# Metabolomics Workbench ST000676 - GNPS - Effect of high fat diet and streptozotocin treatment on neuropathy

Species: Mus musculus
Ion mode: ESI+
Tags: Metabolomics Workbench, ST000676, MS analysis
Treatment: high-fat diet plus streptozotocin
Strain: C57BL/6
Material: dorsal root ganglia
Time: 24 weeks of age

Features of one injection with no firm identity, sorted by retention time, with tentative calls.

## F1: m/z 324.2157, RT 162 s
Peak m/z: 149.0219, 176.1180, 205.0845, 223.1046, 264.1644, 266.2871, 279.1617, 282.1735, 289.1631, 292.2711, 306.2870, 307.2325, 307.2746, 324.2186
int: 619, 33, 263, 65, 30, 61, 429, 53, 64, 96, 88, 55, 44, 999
Ion formula probably C18H30NO4+. This scan alone may not settle the call.

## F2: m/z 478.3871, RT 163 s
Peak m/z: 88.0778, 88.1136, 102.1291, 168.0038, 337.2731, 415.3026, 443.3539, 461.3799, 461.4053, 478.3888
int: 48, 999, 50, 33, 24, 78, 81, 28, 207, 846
Ion formula C29H52NO4+; adduct and structure open. This scan alone may not settle the call.

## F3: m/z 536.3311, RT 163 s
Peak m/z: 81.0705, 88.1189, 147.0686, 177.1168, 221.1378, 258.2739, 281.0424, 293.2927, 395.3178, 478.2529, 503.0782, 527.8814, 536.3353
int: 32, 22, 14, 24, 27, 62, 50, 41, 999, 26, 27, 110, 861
Ion formula probably C26H51NO8P+. Likely class: Glycerophospholipids. This scan alone may not settle the call.
Peak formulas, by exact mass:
  536.3353 C26H51NO8P+ precursor
  395.3178 C24H43O4+ (loss of C2H8NO4P)
  281.0424 C9H14O8P+

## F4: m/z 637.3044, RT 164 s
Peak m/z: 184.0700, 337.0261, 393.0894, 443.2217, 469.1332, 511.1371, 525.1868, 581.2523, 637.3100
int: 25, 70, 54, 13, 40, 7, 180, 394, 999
Ion formula probably C33H51O8P2+. Another ion of the same compound would help confirm this.

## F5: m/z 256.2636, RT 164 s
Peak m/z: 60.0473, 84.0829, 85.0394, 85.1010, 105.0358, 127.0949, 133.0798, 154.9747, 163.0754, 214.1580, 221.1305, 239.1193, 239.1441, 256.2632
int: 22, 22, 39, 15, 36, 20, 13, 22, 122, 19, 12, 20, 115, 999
Ion formula probably C16H34NO+.

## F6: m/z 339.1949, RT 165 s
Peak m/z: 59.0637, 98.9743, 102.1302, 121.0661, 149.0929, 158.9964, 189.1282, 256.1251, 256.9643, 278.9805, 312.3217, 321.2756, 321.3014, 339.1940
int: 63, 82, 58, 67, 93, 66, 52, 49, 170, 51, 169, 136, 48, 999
Ion formula probably C22H27O3+. The call may need more than this one scan.

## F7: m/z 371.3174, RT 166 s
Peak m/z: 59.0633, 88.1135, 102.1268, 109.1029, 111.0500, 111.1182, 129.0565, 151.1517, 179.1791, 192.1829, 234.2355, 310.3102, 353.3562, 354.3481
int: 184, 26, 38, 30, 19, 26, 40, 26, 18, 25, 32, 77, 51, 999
Ion formula probably C22H43O4+. This scan alone may not settle the call. Much of the strong signal is not assigned to this ion.

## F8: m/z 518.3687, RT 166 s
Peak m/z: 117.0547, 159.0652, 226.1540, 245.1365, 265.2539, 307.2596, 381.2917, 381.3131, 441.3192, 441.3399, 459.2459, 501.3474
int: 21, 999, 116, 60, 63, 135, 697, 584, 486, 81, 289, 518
Ion formula C27H52NO8+; adduct and structure open. This scan alone may not settle the call.

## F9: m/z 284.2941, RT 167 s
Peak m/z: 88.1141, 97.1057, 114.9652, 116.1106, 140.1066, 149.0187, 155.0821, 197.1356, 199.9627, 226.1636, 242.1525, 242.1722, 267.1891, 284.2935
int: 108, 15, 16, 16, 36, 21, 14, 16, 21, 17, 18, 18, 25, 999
Ion formula probably C18H38NO+.

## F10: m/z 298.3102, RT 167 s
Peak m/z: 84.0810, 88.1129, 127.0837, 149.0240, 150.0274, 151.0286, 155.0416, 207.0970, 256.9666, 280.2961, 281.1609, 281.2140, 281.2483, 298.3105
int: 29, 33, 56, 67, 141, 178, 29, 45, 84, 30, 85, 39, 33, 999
Ion formula probably C19H40NO+.

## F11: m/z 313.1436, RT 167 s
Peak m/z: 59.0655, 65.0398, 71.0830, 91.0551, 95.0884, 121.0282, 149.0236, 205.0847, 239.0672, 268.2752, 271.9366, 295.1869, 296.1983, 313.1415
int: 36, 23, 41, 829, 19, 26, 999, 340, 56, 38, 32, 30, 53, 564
Likely Benzyl butyl phthalate, CCCCOC(=O)c1ccccc1C(=O)OCc1ccccc1 or a close isomer (C19H20O4, [M+H]+). This scan alone may not settle the call.
Structure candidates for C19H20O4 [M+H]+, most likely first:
  Benzyl butyl phthalate, CCCCOC(=O)c1ccccc1C(=O)OCc1ccccc1 0.83
  not listed 0.17
Peak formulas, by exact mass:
  313.1415 C19H21O4+ precursor
  149.0236 C8H5O3+ (loss of C11H16O)
  91.0551 C7H7+

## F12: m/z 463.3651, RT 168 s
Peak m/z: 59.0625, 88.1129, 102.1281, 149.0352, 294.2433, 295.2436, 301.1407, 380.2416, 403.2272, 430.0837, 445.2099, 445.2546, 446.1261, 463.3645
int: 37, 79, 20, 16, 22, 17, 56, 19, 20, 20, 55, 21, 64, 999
Fragments with one fitting formula: 102.1281 C6H16N+, 88.1129 C5H14N+.

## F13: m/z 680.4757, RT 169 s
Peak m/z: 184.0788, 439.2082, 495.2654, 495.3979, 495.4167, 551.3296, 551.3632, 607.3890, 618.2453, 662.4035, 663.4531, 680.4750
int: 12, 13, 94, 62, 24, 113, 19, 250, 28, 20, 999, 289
Likely Tris(2,4-di-tert-butylphenyl)phosphate, CC(C)(C)c1ccc(OP(=O)(Oc2ccc(C(C)(C)C)cc2C(C)(C)C)Oc2ccc(C(C)(C)C)cc2C(C)(C)C)c(C(C)(C)C)c1 or a close isomer (C42H63O4P, [M+NH4]+). Likely class: Organic phosphoric acids and derivatives.
Structure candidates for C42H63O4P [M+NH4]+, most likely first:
  Tris(2,4-di-tert-butylphenyl)phosphate, CC(C)(C)c1ccc(OP(=O)(Oc2ccc(C(C)(C)C)cc2C(C)(C)C)Oc2ccc(C(C)(C)C)cc2C(C)(C)C)c(C(C)(C)C)c1 0.36
  tris(3,5-ditert-butylphenyl) phosphate, CC(C)(C)c1cc(OP(=O)(Oc2cc(C(C)(C)C)cc(C(C)(C)C)c2)Oc2cc(C(C)(C)C)cc(C(C)(C)C)c2)cc(C(C)(C)C)c1 0.04
  not listed 0.60
Peak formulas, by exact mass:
  680.4750 C42H67NO4P+ precursor
  663.4531 C42H64O4P+ (loss of NH3)
  607.3890 C38H56O4P+ (loss of C4H11N)
  551.3296 C34H48O4P+ (loss of C8H19N)
  495.2654 C30H40O4P+ (loss of C12H27N)

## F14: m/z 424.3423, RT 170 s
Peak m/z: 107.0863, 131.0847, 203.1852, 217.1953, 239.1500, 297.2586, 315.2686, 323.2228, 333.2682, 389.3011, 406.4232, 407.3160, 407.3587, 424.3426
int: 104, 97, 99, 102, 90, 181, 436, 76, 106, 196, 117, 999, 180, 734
Likely formula C25H42O4 ([M+NH4]+, ion C25H46NO4+).
Peak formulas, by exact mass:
  424.3426 C25H46NO4+ precursor
  407.3160 C25H43O4+ (loss of NH3)
  333.2682 C21H35NO2+•
  323.2228 C19H31O4+ (loss of C6H15N)
  315.2686 C22H35O+ (loss of C3H11NO3)
  297.2586 C22H33+ (loss of C3H13NO4)
  217.1953 C16H25+
  131.0847 C10H11+
  107.0863 C8H11+

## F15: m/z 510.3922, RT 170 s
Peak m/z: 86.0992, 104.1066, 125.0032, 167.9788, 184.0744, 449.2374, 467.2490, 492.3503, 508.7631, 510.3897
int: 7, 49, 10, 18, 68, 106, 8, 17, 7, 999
Ion formula C26H57NO6P+; adduct and structure open.

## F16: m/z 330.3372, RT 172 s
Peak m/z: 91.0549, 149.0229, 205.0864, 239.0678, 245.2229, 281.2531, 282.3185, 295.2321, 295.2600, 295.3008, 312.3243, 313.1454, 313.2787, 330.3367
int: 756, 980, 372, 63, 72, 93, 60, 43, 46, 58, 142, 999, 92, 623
Ion formula probably C20H44NO2+. Much of the strong signal is not assigned to this ion.

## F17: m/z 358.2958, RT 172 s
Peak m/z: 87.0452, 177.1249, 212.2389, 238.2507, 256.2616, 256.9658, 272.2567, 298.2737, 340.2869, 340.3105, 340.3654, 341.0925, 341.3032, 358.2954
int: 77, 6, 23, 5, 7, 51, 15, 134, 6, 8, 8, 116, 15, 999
Ion formula probably C20H40NO4+. The call may need more than this one scan.

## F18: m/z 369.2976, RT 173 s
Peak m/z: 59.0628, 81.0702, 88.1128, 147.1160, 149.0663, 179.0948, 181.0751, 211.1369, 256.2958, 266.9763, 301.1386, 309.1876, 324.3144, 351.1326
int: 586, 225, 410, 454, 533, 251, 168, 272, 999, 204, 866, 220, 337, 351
Fragments with one fitting formula: 88.1128 C5H14N+, 81.0702 C6H9+.

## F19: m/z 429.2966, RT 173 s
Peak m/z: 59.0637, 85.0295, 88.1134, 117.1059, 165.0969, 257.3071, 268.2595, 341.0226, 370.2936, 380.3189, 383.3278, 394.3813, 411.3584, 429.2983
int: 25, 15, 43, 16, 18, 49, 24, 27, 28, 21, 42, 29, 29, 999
Ion formula probably C25H42NaO4+. Another ion of the same compound would help confirm this.

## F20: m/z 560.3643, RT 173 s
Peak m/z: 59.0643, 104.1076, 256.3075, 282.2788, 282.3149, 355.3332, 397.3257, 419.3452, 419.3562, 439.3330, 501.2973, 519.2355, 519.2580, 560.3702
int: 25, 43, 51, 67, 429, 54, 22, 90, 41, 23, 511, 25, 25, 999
Likely formula C27H56NO7P ([M+Na]+, ion C27H56NNaO7P+). This scan alone may not settle the call.
Peak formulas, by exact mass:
  560.3702 C27H56NNaO7P+ precursor
  501.2973 C24H47NaO7P+ (loss of C3H9N)
  282.3149 C19H40N+
  282.2788 C18H36NO+
  104.1076 C5H14NO+

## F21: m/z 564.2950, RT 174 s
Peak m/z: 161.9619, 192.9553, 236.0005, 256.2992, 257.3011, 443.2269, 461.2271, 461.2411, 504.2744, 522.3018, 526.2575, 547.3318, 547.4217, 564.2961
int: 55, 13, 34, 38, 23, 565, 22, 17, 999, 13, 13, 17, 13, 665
Losses from the precursor: C2H4O2 to 504.2744. Candidate ion formulas, none certain: C28H47NNaO7S+ (score 0.13, explains 79%).

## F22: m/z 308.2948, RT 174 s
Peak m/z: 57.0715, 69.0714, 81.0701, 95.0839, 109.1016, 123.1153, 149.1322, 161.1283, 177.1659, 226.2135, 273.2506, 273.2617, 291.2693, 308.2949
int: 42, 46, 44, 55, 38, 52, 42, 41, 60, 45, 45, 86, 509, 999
Ion formula C20H38NO+; adduct and structure open. This scan alone may not settle the call.
Peak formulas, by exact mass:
  308.2949 C20H38NO+ precursor
  291.2693 C20H35O+ (loss of NH3)
  149.1322 C11H17+ (loss of C9H21NO)
  109.1016 C8H13+ (loss of C12H25NO)
  81.0701 C6H9+

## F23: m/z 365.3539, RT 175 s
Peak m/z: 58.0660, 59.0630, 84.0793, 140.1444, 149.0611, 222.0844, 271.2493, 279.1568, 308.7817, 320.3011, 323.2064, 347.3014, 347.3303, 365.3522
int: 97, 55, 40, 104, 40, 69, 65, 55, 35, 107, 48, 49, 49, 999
Fragments with one fitting formula: 140.1444 C9H18N+, 58.0660 C3H8N+.

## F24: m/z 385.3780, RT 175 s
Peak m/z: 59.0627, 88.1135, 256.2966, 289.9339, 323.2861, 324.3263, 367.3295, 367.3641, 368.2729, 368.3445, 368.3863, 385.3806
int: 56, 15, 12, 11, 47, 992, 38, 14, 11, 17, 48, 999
Candidate ion formulas, none certain: C23H49N2O2+ (score 0.69, explains 39%). Top candidate: [M+H]+ of C23H48N2O2.

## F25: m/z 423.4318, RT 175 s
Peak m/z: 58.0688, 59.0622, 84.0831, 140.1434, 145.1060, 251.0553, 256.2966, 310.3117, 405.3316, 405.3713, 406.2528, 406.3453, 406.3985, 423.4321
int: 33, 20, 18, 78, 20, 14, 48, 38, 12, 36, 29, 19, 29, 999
Ion formula probably C27H55N2O+. This scan alone may not settle the call.

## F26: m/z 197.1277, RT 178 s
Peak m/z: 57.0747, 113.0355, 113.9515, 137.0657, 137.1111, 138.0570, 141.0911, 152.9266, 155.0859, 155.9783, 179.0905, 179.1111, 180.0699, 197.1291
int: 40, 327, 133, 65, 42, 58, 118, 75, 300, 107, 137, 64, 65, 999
Ion formula probably C10H17N2O2+.

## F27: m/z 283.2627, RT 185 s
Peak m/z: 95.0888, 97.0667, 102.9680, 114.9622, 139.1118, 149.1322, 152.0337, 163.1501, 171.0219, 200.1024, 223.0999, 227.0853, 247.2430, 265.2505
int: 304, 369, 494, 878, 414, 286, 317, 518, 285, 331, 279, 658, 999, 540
Ion formula C18H35O2+; adduct and structure open.

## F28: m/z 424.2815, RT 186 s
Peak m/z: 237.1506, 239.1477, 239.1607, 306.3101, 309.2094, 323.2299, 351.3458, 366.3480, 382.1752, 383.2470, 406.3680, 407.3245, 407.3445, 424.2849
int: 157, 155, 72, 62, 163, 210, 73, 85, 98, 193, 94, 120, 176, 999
Ion formula probably C27H38NO3+. This scan alone may not settle the call.

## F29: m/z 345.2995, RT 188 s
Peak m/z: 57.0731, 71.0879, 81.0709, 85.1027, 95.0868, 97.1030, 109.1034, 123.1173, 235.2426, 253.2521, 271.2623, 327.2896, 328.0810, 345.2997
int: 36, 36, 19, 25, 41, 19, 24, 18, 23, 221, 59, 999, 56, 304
Tentatively the lipid MG 17:0 (C20H40O4, [M+H]+).
Peak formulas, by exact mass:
  345.2997 C20H41O4+ precursor
  327.2896 C20H39O3+ (loss of H2O)
  271.2623 C17H35O2+ (loss of C3H6O2)
  253.2521 C17H33O+ (loss of C3H8O3)
